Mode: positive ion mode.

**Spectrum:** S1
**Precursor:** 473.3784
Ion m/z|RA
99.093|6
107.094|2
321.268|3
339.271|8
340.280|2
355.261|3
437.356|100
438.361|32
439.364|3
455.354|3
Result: Precursor loses 2 H2O to 437.356. Low-mass fragments fit 99.093 C5H11N2+. Ranked ion formulas (unconfirmed): C29H49N2O3+ (78% of fragment height). It comes off at 1184 s.

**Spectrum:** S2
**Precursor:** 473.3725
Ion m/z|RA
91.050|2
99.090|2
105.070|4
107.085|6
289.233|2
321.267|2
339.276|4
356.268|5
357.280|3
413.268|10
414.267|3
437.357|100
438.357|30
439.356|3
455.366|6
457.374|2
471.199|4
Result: Ranked ion formulas (unconfirmed): C29H49N2O3+ (71% of fragment height). It comes off at 1186 s.

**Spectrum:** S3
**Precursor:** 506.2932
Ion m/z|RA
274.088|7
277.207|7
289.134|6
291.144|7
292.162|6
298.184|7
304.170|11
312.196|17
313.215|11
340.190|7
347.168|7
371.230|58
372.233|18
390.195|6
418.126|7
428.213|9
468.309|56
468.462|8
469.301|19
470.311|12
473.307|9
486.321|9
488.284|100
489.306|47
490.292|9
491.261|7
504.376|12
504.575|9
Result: Precursor loses H2O to 488.284, HCl to 470.311. It comes off at 1187 s.

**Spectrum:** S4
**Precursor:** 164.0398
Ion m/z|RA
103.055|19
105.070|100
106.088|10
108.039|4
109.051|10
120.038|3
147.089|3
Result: No confident match or formula. It comes off at 1195 s.

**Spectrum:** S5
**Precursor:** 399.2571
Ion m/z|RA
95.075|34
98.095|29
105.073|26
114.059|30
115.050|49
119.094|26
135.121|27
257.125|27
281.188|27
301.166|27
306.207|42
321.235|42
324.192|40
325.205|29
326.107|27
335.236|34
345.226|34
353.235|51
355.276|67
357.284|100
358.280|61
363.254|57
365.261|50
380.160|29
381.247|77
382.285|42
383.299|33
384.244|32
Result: Precursor loses H2O to 381.247, 3 H2O to 345.226. Low-mass fragments fit 98.095 C6H12N+. It comes off at 1198 s.

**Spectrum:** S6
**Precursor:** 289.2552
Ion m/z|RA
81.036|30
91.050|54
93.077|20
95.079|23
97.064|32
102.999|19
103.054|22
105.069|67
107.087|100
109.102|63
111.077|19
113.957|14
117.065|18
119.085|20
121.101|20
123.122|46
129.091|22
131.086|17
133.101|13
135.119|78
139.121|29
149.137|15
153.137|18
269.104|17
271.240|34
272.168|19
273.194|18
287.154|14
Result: Ranked ion formulas (unconfirmed): C20H33O+ (52% of fragment height). Assuming C20H33O+: main product ions: 271.240 C20H31+, 135.119 C10H15+, 133.101 C10H13+, 131.086 C10H11+, 121.101 C9H13+, 119.085 C9H11+, 109.102 C8H13+, 107.087 C8H11+, 105.069 C8H9+, 103.054 C8H7+, 97.064 C6H9O+. It comes off at 1201 s.

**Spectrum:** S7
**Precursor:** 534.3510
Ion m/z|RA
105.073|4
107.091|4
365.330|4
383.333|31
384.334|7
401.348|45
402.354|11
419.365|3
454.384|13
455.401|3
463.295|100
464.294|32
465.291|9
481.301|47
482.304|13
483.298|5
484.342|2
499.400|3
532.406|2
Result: Best ion formula, uncertain: C27H52NO7S+. This scan alone may not settle the call. Confidence 0.50. It comes off at 1209 s.
Peak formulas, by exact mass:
  383.333 C24H47OS+
  401.348 C24H49O2S+
  465.291 C23H45O7S+ loss of C4H7N
  481.301 C27H45O5S+ loss of 2 H2O + NH3

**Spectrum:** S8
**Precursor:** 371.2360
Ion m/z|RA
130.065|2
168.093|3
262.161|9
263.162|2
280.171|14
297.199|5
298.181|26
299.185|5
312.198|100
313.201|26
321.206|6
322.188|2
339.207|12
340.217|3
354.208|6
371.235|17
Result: Precursor loses CH4O to 339.207, C3H9NO2 to 280.171. Ranked ion formulas (unconfirmed): C22H31N2O3+ (85% of fragment height). It comes off at 1212 s.

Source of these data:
Sample origin: Micromonospora craterilacus
Instrument: micrOTOF-Q II
Preparation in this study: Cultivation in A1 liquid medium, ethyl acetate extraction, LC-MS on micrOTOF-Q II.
Run details: medium: A1 liquid medium; material: culture extract; extract: ethyl acetate
Project: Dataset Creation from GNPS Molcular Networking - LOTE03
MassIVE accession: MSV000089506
